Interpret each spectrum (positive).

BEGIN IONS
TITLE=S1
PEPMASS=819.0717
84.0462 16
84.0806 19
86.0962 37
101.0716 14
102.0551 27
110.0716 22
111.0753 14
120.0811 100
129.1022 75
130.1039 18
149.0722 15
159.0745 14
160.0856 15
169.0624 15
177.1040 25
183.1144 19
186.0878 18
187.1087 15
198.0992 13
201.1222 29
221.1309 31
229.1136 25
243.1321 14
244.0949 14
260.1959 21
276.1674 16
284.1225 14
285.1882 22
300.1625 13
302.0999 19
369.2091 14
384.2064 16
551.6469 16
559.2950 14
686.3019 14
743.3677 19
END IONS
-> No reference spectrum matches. Formula: undetermined. Fragments with one fitting formula: 120.0811 C8H10N+, 110.0716 C5H8N3+, 102.0551 C4H8NO2+, 101.0716 C4H9N2O+, 86.0962 C5H12N+, 84.0806 C5H10N+. Observed at 5.3 min.

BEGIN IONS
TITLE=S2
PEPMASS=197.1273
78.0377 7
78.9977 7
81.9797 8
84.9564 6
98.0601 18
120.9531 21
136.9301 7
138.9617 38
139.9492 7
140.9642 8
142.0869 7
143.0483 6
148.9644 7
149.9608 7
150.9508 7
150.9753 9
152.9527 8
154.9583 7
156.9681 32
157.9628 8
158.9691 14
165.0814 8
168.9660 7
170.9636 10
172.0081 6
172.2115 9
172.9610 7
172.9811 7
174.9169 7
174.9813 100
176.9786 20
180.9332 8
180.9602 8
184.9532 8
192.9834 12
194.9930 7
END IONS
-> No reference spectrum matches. Formula: undetermined. Fragments with one fitting formula: 142.0869 C7H12NO2+. Observed at 2.7 min.

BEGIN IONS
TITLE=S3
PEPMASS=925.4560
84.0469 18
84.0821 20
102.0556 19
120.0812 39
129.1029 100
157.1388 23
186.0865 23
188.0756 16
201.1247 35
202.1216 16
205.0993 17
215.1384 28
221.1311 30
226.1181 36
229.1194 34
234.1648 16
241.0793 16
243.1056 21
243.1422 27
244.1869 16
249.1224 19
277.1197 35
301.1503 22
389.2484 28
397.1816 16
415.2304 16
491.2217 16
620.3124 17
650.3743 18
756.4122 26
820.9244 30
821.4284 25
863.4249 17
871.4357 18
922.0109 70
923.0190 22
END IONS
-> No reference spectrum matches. Formula: undetermined. Fragments with one fitting formula: 129.1029 C6H13N2O+, 120.0812 C8H10N+, 102.0556 C4H8NO2+. Observed at 4.7 min.

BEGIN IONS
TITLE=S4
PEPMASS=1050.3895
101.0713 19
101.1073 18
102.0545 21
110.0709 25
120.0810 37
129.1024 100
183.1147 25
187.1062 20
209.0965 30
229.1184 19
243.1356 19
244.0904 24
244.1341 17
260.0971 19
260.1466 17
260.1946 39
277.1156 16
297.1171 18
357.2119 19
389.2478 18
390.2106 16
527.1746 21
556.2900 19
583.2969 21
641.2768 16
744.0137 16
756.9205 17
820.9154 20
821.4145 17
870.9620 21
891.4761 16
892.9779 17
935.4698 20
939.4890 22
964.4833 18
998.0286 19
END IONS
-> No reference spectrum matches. Formula: undetermined. Fragments with one fitting formula: 120.0810 C8H10N+, 110.0709 C5H8N3+, 102.0545 C4H8NO2+, 101.1073 C5H13N2+, 101.0713 C4H9N2O+. Observed at 4.7 min.

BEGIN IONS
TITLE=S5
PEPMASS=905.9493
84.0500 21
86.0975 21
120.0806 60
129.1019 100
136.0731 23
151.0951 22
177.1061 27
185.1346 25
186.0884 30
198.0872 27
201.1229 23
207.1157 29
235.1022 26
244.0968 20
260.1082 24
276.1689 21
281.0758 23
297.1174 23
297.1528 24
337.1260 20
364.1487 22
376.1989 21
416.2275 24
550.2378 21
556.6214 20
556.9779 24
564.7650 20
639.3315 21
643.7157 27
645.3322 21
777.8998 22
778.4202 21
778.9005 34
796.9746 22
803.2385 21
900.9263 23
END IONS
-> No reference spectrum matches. Formula: undetermined. Fragments with one fitting formula: 120.0806 C8H10N+, 86.0975 C5H12N+. Observed at 5.4 min.

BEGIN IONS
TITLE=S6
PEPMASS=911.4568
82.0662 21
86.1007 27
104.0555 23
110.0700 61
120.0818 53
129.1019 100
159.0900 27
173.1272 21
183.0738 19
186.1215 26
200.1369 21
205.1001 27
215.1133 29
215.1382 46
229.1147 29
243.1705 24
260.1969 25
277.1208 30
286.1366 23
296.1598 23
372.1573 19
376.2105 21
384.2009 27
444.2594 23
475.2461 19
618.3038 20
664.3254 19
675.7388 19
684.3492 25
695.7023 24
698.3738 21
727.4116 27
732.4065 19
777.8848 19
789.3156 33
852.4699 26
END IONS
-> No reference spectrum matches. Formula: undetermined. Fragments with one fitting formula: 120.0818 C8H10N+, 82.0662 C5H8N+. Observed at 5.1 min.

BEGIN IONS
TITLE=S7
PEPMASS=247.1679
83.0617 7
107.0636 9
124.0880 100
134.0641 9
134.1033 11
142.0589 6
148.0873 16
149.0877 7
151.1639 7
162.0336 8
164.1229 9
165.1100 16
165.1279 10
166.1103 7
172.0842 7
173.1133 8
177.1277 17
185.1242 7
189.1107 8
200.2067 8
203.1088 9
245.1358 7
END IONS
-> Tentative composition C12H19N6+. A better scan would help confirm this. Estimated probability 0.77. Observed at 10.8 min.
Annotated peaks: m/z 124.0880 C6H10N3+ | m/z 148.0873 C8H10N3+ (loss of C4H9N3)

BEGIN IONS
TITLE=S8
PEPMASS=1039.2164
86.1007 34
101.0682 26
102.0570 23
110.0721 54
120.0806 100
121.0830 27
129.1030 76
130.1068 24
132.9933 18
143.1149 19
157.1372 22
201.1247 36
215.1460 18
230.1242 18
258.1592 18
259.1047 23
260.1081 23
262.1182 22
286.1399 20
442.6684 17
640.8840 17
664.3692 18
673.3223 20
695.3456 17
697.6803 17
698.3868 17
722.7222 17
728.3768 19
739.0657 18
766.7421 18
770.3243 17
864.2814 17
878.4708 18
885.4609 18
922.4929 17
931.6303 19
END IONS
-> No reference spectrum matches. Formula: undetermined. Fragments with one fitting formula: 129.1030 C6H13N2O+, 120.0806 C8H10N+. Observed at 5.2 min.

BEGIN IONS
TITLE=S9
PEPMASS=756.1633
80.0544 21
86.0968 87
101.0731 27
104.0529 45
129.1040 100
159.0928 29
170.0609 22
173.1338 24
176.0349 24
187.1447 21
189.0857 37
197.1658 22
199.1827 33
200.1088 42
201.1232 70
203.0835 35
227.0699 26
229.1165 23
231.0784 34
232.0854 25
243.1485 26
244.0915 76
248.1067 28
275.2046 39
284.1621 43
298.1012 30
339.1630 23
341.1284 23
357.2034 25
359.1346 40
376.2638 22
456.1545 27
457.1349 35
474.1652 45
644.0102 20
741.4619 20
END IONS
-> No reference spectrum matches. Formula: undetermined. Fragments with one fitting formula: 173.1338 C13H17+, 86.0968 C5H12N+. Observed at 6.2 min.

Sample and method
MS platform: maXis
Study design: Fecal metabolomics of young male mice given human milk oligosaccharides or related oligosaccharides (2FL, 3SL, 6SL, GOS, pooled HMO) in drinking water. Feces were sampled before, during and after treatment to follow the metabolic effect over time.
Run type: blank
Method: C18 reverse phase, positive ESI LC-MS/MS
Tags: Metabolomics
Accession: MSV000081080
